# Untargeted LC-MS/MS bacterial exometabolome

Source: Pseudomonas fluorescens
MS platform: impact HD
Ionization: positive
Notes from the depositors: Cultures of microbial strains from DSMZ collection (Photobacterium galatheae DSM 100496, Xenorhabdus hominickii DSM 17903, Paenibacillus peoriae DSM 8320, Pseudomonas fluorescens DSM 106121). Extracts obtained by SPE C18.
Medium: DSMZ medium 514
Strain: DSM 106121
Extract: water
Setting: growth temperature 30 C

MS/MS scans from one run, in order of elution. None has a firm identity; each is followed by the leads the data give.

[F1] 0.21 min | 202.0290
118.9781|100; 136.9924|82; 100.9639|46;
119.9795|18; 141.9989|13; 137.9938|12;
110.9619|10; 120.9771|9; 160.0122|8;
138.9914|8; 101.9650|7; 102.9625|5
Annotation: Likely inorganic or metal-containing ion.

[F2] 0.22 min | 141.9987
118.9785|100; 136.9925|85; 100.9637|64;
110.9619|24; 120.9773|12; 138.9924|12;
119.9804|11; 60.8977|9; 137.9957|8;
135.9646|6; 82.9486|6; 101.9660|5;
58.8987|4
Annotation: Likely inorganic or metal-containing ion.

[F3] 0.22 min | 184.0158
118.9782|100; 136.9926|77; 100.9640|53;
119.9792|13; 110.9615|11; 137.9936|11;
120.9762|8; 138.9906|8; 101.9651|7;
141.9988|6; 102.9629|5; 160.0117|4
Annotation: Likely inorganic or metal-containing ion.

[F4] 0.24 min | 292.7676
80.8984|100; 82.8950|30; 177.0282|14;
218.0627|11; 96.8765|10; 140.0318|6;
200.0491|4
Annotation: Likely inorganic or metal-containing ion. This scan alone may not settle the call.

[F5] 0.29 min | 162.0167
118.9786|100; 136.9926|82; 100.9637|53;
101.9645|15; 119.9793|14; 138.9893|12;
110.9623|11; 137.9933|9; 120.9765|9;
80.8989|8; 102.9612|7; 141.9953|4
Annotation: Likely inorganic or metal-containing ion.

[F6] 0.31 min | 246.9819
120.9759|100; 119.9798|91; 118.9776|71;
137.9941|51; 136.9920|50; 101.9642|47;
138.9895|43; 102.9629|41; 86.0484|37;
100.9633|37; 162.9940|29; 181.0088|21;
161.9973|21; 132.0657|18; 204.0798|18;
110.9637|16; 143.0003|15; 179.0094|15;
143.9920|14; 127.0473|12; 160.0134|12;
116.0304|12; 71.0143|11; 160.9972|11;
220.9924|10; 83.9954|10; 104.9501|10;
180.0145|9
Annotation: Probably not a sample metabolite as such: calcium adduct ion, CaC6H9NO5S+.

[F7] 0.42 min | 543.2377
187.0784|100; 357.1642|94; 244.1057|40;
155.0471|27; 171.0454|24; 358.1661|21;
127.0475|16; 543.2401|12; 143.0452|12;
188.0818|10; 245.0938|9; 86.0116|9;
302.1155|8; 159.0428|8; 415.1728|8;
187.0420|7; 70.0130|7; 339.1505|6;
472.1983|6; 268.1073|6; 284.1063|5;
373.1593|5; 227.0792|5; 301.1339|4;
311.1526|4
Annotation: No confident formula. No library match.

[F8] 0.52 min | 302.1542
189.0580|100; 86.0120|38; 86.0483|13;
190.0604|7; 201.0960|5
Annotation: Ranked ion formulas (unconfirmed): C13H24N3O3S+ (score 0.23, explains 84%). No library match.
